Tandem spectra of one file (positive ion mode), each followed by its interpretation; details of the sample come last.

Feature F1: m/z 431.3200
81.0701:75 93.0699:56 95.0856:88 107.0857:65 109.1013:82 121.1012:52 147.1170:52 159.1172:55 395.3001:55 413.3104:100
Tentative formulas, best first: C24H47O4S+, score 0.26. Precursor loses H2O to 413.3104, 2 H2O to 395.3001. Low-mass fragments fit 109.1013 C8H13+, 95.0856 C7H11+, 81.0701 C6H9+. It comes off at 3.9 min.

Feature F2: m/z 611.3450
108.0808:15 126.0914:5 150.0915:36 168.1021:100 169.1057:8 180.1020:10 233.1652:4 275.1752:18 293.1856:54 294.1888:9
Peaks explained: 293.1856 C16H25N2O3+, 275.1752 C16H23N2O2+, 168.1021 C9H14NO2+, 150.0915 C9H12NO+. Best ion formula, uncertain: C33H47N4O7+. Class: Tetrapyrroles and derivatives. It comes off at 3.9 min.

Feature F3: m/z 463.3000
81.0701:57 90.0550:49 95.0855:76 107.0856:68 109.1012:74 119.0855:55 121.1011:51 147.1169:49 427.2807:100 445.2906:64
Tentative formulas, best first: C26H43N2O3S+, score 0.50; C22H43N2O8+, score 0.22. If right, neutral C26H42N2O3S, [M+H]+. Under C26H43N2O3S+: assigned ions: 427.2807 C26H39N2OS+, 109.1012 C8H13+, 95.0855 C7H11+. Precursor loses H2O to 445.2906, 2 H2O to 427.2807. It comes off at 3.9 min.

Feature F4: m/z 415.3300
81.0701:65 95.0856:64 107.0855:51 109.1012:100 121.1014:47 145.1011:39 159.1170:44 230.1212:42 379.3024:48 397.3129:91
Low-mass fragments fit 109.1012 C8H13+, 95.0856 C7H11+, 81.0701 C6H9+. It comes off at 3.9 min.

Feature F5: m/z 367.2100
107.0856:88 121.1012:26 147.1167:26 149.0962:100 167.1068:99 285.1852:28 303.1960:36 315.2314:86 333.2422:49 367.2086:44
Best ion formula, uncertain: C20H31O6+. Another ion of the same compound would help confirm this. It comes off at 3.9 min.

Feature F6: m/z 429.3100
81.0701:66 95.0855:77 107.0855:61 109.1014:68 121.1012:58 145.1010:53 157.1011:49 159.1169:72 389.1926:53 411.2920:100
Best ion formula, uncertain: C21H41N4O5+. This spectrum alone may not be enough to confirm it. It comes off at 3.9 min.

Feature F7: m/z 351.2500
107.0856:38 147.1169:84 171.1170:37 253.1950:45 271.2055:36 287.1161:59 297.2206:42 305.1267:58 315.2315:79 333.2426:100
Best ion formula, uncertain: C21H35O4+. Another ion of the same compound would help confirm this. It comes off at 3.9 min.

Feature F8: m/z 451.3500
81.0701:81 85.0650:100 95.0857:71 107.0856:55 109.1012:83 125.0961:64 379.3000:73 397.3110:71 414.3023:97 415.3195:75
Low-mass fragments fit 109.1012 C8H13+, 95.0857 C7H11+, 81.0701 C6H9+. It comes off at 3.9 min.

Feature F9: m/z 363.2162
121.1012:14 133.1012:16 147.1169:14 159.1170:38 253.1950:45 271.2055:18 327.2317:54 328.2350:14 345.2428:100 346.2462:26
Ion formula C21H31O5+; adduct and structure open. A better scan would help confirm this. Much of the strong signal is not assigned to this ion. It comes off at 3.9 min.

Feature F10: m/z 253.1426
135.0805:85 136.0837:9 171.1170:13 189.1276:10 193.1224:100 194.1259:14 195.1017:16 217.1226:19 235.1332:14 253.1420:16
Likely formula C14H20O4 ([M+H]+, ion C14H21O4+). It comes off at 3.9 min.

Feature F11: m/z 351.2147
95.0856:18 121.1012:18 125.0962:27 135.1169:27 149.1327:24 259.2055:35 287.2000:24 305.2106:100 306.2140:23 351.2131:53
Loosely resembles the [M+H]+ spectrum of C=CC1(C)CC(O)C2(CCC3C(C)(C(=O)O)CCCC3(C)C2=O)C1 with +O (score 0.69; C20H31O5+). Tentative formulas, best first: C20H31O5+, score 0.62; C18H32NaO5+, score 0.08. If right, neutral C20H30O5, [M+H]+. Under C20H31O5+: main product ions: 305.2106 C19H29O3+, 259.2055 C18H27O+, 125.0962 C8H13O+. Precursor loses CH2O2 to 305.2106, CH2O2 + H2O to 287.2000. It comes off at 3.9 min.

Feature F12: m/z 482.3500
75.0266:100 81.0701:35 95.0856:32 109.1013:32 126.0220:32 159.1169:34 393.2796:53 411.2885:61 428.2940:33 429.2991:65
Likely formula C27H44O6 ([M+NH4]+, ion C27H48NO6+). A better scan would help confirm this. It comes off at 3.9 min.

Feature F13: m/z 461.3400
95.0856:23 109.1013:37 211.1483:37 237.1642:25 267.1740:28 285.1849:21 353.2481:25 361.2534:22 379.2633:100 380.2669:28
Tentative formulas, best first: C32H45O2+, score 0.49; C27H45N2O4+, score 0.12. Low-mass fragments fit 109.1013 C8H13+, 95.0856 C7H11+. It comes off at 4.0 min.

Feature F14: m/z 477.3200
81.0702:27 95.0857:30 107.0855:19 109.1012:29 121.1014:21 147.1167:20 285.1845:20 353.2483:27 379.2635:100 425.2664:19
Peaks explained: 379.2635 C26H35O2+, 285.1845 C19H25O2+, 121.1014 C9H13+, 109.1012 C8H13+, 95.0857 C7H11+, 81.0702 C6H9+. Best ion formula, uncertain: C28H45O6+. It comes off at 4.0 min.

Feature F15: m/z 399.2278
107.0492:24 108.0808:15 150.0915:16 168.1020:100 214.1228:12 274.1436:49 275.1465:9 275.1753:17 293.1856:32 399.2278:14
Fragment formulas: 293.1856 C16H25N2O3+, 275.1753 C16H23N2O2+, 274.1436 C16H20NO3+, 168.1020 C9H14NO2+, 150.0915 C9H12NO+, 107.0492 C7H7O+. Likely formula C23H30N2O4 ([M+H]+, ion C23H31N2O4+). It comes off at 4.0 min.

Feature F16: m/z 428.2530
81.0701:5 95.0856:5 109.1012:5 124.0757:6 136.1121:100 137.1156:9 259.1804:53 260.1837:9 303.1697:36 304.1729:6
Low-mass fragments fit 136.1121 C9H14N+, 95.0856 C7H11+, 81.0701 C6H9+. It comes off at 4.0 min.

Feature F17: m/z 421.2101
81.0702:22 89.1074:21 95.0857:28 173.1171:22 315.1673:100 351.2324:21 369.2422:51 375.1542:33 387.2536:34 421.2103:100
Likely formula C23H30N2O4 ([M+Na]+, ion C23H30N2NaO4+). Another ion of the same compound would help confirm this. It comes off at 4.0 min.

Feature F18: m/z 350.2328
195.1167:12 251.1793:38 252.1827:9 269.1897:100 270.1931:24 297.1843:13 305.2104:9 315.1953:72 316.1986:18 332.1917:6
Tentatively CC(C)(O)c1ccc2c(c1)C(O)CC1C(C)(C(=O)O)CCCC21C or a related isomer (C20H28O4, [M+NH4]+). It comes off at 4.0 min.
Possible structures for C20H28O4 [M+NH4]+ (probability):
CC(C)(O)c1ccc2c(c1)C(O)CC1C(C)(C(=O)O)CCCC21C 28%
CC(CO)c1ccc2c(c1)C(O)CC1C(C)(C(=O)O)CCCC21C 12%
1beta,7beta-Dihydroxydehydroabietic acid, CC(C)c1ccc2c(c1)C(O)CC1C(C)(C(=O)O)CCC(O)C21C 5%
CC(C)(O)c1ccc2c(c1)CCC1C(C)(C(=O)O)CCC(O)C21C 3%
CC(O)(CO)c1ccc2c(c1)CCC1C(C)(C(=O)O)CCCC21C 3%
something else 49%

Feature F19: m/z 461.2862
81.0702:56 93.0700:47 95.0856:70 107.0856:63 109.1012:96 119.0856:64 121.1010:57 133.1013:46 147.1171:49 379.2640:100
Best ion formula, uncertain: C27H41O6+. It comes off at 4.0 min.

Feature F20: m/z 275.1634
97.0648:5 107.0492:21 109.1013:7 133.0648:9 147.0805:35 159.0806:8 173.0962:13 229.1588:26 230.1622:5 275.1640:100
[M+H]+ of C17H22O3; best candidate, uncertain: Podocarpic acid, CC1(C(=O)O)CCCC2(C)c3cc(O)ccc3CCC12. It comes off at 4.0 min.
Possible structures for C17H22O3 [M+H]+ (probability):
Podocarpic acid, CC1(C(=O)O)CCCC2(C)c3cc(O)ccc3CCC12 62%
13-Hydroxy-8,11,13-podocarpatrien-18-oic acid, CC1(C(=O)O)CCCC2(C)c3ccc(O)cc3CCC12 9%
CC12CCC(=O)C=C1CCC1C2=CCCC1(C)C(=O)O 7%
something else 22%

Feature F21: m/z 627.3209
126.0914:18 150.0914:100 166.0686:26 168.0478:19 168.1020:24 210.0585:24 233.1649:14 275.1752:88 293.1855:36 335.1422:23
Best ion formula, uncertain: C33H47N4O6S+. It comes off at 4.0 min.

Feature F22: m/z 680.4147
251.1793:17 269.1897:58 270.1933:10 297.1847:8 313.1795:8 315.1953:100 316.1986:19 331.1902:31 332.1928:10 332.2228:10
Assigned ions: 332.2228 C20H30NO3+, 331.1902 C20H27O4+, 315.1953 C20H27O3+, 297.1847 C20H25O2+, 269.1897 C19H25O+, 251.1793 C19H23+. Best ion formula, uncertain: C40H58NO8+. It comes off at 4.0 min.

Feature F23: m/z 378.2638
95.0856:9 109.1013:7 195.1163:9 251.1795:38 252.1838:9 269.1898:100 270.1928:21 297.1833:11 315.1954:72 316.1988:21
Likely formula C22H32O4 ([M+NH4]+, ion C22H36NO4+). It comes off at 4.0 min.

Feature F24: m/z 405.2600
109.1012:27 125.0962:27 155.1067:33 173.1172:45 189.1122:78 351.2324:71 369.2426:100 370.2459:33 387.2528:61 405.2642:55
Best ion formula, uncertain: C22H38NaO5+. A better scan would help confirm this. It comes off at 4.0 min.

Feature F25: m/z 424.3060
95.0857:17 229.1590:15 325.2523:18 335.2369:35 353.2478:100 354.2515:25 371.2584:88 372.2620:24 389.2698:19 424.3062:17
Likely CC(CCC(=O)O)C1CCC2C3C(=O)C(O)C4CC(O)CCC4(C)C3CCC12C or a close isomer (C24H38O5, [M+NH4]+). Class: Steroids and steroid derivatives. It comes off at 4.0 min.
Possible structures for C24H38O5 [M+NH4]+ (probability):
CC(CCC(=O)O)C1CCC2C3C(=O)C(O)C4CC(O)CCC4(C)C3CCC12C 14%
something else 86%

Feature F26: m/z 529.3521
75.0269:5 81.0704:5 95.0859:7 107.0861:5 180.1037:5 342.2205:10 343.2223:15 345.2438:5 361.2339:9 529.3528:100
Likely formula C30H50O6 ([M+Na]+, ion C30H50NaO6+). It comes off at 4.0 min.

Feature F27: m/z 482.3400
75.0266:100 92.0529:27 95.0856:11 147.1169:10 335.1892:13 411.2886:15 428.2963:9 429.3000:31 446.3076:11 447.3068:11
Low-mass fragments fit 147.1169 C11H15+, 95.0856 C7H11+. It comes off at 4.0 min.

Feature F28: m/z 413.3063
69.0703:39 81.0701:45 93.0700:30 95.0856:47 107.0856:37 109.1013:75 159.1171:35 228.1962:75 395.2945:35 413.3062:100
Fragments: 395.2945 C27H39O2+, 109.1013 C8H13+, 107.0856 C8H11+, 95.0856 C7H11+, 81.0701 C6H9+, 69.0703 C5H9+. Ion formula C27H41O3+; adduct and structure open. It comes off at 4.0 min.

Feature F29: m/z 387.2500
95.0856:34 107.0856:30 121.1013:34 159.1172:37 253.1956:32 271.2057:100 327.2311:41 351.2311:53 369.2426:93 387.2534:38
Best ion formula, uncertain: C24H35O4+. A better scan would help confirm this. It comes off at 4.0 min.
Possible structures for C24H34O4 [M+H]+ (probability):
CC(C=CC(=O)O)C1CCC2C3C(=O)C=C4CC(O)CCC4(C)C3CCC12C (in silico) 4%
1,7-Dioxo-5beta-chol-2-en-24-oic acid, CC(CCC(=O)O)C1CCC2C3C(=O)CC4CC=CC(=O)C4(C)C3CCC12C 3%
CC(C=CC(=O)O)C1CCC2C3CC(=O)C4CC(=O)CCC4(C)C3CCC12C (in silico) 3%
something else 90%

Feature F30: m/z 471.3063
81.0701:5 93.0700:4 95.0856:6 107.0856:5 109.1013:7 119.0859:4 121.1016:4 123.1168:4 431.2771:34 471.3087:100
Best ion formula, uncertain: C27H44NaO5+. It comes off at 4.1 min.
Possible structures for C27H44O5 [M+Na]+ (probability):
C=CCC1C(O)C2C(CC(O)C3(C)C(C(C)CCC(=O)O)CCC23)C2(C)CCC(O)CC12 6%
C=CCOC(=O)CCC(C)C1CCC2C3C(O)CC4CC(O)CCC4(C)C3CC(O)C12C 5%
something else 89%

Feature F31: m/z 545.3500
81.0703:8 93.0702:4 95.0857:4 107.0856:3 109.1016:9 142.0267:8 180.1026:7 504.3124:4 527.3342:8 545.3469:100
Best ion formula, uncertain: C32H49O7+. A better scan would help confirm this. It comes off at 4.1 min.

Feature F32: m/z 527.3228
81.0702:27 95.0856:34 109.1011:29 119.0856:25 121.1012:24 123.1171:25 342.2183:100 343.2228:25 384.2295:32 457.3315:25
Low-mass fragments fit 109.1011 C8H13+, 95.0856 C7H11+, 81.0702 C6H9+. It comes off at 4.1 min.

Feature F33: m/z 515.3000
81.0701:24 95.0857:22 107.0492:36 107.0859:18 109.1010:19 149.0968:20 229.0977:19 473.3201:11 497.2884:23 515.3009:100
Likely formula C28H44O7 ([M+Na]+, ion C28H44NaO7+). A better scan would help confirm this. It comes off at 4.1 min.

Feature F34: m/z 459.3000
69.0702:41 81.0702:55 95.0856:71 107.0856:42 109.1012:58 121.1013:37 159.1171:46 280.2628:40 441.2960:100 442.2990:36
Low-mass fragments fit 109.1012 C8H13+, 95.0856 C7H11+, 81.0702 C6H9+. It comes off at 4.1 min.

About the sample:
Sample origin: Rattus norvegicus
Instrument: Q Exactive
Study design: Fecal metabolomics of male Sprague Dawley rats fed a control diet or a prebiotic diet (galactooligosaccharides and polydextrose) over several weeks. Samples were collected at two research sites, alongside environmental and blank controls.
Sample: material: feces
Study: ONR RatStudy
Keywords: Sleep Deprivation
